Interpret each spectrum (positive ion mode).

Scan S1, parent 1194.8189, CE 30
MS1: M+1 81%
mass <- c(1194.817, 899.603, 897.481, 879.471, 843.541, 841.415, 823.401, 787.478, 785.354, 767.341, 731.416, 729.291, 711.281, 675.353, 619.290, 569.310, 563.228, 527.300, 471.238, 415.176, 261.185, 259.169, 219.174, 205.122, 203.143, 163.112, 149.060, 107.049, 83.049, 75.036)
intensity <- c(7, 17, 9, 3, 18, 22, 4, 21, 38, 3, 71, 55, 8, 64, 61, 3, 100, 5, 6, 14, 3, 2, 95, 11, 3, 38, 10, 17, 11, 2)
label <- c("precursor", "C56H83O9+", "C53H69O12+", NA, "C52H75O9+", "C49H61O12+", NA, "C48H67O9+", "C45H53O12+", NA, "C44H59O9+", "C41H45O12+", NA, "C40H51O9+", NA, NA, NA, NA, "C27H35O7+", "C23H27O7+", NA, NA, "C15H23O+", "C13H17O2+", NA, "C11H15O+", "C9H9O2+", "C7H7O+", "C5H7O+", NA)
Call: Ion formula probably C73H112NO12+. (p = 0.69). RT = 5.5 min

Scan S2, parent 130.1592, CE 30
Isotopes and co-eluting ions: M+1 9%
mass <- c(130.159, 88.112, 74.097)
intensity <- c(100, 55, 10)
label <- c("precursor", "C5H14N+ (loss of C3H6)", "C4H12N+ (loss of C4H8)")
Call: Composition C8H20N+; not identified further. Likely class: Organonitrogen compounds. (p = 1.00). RT = 5.3 min

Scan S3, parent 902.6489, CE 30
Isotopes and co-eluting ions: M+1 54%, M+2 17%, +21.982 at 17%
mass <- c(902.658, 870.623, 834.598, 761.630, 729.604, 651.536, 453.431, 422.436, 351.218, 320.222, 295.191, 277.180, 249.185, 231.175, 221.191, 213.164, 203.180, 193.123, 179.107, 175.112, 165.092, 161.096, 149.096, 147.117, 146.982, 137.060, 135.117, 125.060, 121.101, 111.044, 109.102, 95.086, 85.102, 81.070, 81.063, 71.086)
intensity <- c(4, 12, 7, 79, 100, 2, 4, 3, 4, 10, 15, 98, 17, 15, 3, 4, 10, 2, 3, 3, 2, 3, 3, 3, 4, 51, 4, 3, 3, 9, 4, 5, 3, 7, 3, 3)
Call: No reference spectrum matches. No formula scored well. Precursor loses CH4O to 870.623, C2H8NO4P to 761.630. Small ions: 137.060 C8H9O2+, 111.044 C6H7O2+, 81.070 C6H9+. RT = 5.6 min

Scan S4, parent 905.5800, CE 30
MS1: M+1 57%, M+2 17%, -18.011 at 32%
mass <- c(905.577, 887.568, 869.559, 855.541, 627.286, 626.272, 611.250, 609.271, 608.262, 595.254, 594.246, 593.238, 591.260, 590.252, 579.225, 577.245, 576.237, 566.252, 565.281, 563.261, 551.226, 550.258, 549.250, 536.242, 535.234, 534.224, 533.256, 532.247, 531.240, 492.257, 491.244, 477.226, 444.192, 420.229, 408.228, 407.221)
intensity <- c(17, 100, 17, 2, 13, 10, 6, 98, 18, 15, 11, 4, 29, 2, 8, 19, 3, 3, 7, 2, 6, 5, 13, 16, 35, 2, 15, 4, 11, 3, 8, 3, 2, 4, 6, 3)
label <- c("precursor", "C55H75N4O6+ (loss of H2O)", "C55H73N4O5+ (loss of 2 H2O)", NA, NA, NA, "C34H35N4O7+", "C35H37N4O6+", "C35H36N4O6+•", NA, NA, NA, "C35H35N4O5+", NA, "C33H31N4O6+", "C34H33N4O5+", NA, NA, "C34H37N4O4+", NA, NA, NA, "C33H33N4O4+", NA, "C32H31N4O4+", NA, "C33H33N4O3+", NA, NA, NA, NA, NA, NA, NA, "C24H30N3O3+", NA)
Call: Ion formula probably C55H77N4O7+. (p = 0.52). RT = 5.3 min

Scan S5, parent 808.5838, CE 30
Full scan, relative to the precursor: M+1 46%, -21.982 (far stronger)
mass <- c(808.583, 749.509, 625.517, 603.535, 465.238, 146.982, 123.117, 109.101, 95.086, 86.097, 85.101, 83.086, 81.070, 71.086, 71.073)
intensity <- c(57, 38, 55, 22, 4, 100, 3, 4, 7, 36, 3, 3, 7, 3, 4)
label <- c("precursor", "C41H75NaO8P+ (loss of C3H9N)", NA, NA, "C23H39NaO6P+", "C2H5NaO4P+", NA, NA, "C7H11+", "C5H12N+", NA, NA, "C6H9+", NA, NA)
Call: Likely formula C44H84NO8P ([M+Na]+, ion C44H84NNaO8P+). Likely class: Glycerophospholipids. (p = 0.72). RT = 5.6 min

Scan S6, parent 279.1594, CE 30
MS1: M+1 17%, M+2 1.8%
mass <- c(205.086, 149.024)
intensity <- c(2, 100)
label <- c(NA, "C8H5O3+")
Call: [M+H]+ of C16H22O4; a weak lead is Dibutyl phthalate, CCCCOC(=O)c1ccccc1C(=O)OCCCC or something close to it. Likely class: Benzene and substituted derivatives. (p = 0.61). RT = 5.4 min.
Chance of each structure for C16H22O4 [M+H]+: Dibutyl phthalate, CCCCOC(=O)c1ccccc1C(=O)OCCCC 0.48; Diisobutyl phthalate, CC(C)COC(=O)c1ccccc1C(=O)OCC(C)C 0.07; Octyl hydrogen phthalate, CCCCCCCCOC(=O)c1ccccc1C(=O)O 0.06; something else 0.39

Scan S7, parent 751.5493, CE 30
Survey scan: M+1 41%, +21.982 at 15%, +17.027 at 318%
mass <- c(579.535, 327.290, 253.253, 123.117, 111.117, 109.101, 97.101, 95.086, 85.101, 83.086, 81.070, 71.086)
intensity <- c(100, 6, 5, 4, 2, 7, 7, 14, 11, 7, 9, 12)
label <- c("C37H71O4+", "C20H39O3+", "C17H33O+", NA, NA, "C8H13+", "C7H13+", "C7H11+", "C6H13+", "C6H11+", "C6H9+", "C5H11+")
Call: Ion formula probably C40H80O10P+. RT = 5.4 min

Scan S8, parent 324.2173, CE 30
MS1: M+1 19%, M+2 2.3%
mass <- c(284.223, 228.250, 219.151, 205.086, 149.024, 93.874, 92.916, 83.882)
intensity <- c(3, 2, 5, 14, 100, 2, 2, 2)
label <- c(NA, NA, NA, NA, "C8H5O3+", NA, NA, NA)
Call: Likely Dipentyl phthalate, CCCCCOC(=O)c1ccccc1C(=O)OCCCCC or a close isomer (C18H26O4, [M+NH4]+). Likely class: Benzene and substituted derivatives. (p = 0.83). RT = 5.4 min

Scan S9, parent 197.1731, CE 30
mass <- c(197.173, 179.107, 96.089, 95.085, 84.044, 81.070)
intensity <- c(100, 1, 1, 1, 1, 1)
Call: Composition C12H22NO+; not identified further. What was isolated is the M+1 isotope of that ion. RT = 5.5 min

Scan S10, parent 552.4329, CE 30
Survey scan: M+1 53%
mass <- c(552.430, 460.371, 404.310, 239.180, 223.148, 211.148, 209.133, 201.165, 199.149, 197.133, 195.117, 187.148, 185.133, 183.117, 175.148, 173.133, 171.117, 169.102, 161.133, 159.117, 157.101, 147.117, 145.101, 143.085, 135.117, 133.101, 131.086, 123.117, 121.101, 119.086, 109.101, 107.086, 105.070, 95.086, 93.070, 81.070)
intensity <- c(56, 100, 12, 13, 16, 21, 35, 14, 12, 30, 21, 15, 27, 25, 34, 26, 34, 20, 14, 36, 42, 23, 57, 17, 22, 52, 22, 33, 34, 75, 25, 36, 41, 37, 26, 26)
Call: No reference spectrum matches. No formula scored well. Small ions: 173.133 C13H17+, 171.117 C13H15+, 169.102 C13H13+, 161.133 C12H17+, 159.117 C12H15+, 157.101 C12H13+, 147.117 C11H15+, 145.101 C11H13+, 143.085 C11H11+, 135.117 C10H15+, 133.101 C10H13+, 131.086 C10H11+, 123.117 C9H15+, 121.101 C9H13+, 119.086 C9H11+, 109.101 C8H13+, 107.086 C8H11+, 105.070 C8H9+, 95.086 C7H11+, 93.070 C7H9+, 81.070 C6H9+. RT = 5.5 min

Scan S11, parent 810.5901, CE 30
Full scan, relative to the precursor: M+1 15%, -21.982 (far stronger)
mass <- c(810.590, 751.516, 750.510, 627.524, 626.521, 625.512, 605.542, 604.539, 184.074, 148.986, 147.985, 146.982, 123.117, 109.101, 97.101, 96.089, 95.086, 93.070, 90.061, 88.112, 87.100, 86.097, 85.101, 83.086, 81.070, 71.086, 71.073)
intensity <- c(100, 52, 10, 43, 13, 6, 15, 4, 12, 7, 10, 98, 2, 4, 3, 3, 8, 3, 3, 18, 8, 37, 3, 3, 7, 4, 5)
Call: Ion formula probably C44H84NNaO8P+. What was isolated is the M+2 isotope of that ion. (p = 0.53). RT = 5.6 min

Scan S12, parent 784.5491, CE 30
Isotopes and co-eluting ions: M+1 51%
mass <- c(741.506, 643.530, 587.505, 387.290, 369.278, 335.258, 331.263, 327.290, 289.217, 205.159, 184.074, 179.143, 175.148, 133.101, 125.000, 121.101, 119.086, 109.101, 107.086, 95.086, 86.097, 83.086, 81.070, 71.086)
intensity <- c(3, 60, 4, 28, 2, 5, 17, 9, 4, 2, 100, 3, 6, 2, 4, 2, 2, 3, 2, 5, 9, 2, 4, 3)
label <- c(NA, "C41H71O5+", "C38H67O4+", "C25H39O3+", NA, "C21H35O3+", "C22H35O2+", "C20H39O3+", NA, NA, "C5H15NO4P+", NA, "C13H19+", NA, "C2H6O4P+", NA, NA, NA, NA, "C7H11+", "C5H12N+", NA, "C6H9+", NA)
Call: Ion formula probably C43H79NO9P+. Likely class: Glycerophospholipids. (p = 0.78). RT = 5.3 min

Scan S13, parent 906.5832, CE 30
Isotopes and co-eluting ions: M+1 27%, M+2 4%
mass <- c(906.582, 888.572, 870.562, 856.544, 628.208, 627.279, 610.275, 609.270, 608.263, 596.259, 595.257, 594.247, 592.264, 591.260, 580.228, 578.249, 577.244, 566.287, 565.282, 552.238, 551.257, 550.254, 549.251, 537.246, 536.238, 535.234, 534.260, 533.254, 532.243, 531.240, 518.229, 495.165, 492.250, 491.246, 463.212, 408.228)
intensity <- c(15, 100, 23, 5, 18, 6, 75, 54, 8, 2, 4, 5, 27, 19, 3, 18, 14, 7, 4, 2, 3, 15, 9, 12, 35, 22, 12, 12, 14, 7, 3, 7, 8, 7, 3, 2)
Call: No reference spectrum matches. No formula scored well. Precursor loses H2O to 888.572, 2 H2O to 870.562. RT = 5.6 min

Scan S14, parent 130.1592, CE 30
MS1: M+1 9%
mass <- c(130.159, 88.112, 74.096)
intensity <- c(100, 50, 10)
label <- c("precursor", "C5H14N+ (loss of C3H6)", "C4H12N+ (loss of C4H8)")
Call: Composition C8H20N+; not identified further. Likely class: Organonitrogen compounds. (p = 1.00). RT = 5.3 min

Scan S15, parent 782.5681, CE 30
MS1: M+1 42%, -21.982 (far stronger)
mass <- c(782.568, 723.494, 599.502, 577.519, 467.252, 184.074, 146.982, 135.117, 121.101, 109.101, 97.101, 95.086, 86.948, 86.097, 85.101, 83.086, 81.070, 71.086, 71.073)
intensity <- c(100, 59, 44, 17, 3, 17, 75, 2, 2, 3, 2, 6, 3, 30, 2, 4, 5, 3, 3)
label <- c("precursor", "C39H73NaO8P+ (loss of C3H9N)", "C37H68NaO4+", "C37H69O4+", NA, NA, "C2H5NaO4P+", NA, NA, "C8H13+", NA, "C7H11+", NA, "C5H12N+", NA, "C6H11+", "C6H9+", NA, NA)
Call: Likely the lipid PC 34:1 (C42H82NO8P, [M+Na]+). (p = 0.78). RT = 5.4 min

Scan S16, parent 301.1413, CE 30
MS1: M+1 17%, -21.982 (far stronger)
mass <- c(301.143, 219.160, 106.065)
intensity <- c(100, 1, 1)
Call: Composition C16H22NaO4+; not identified further. Another ion of the same compound would help confirm this. RT = 5.4 min

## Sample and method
Sample origin: Arabidopsis thaliana
MS platform: Thermo Q Exactive HF hybrid Orbitrap
Run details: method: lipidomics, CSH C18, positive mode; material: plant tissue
Dataset: Arabidopsis Nit1 knockout metabolomics
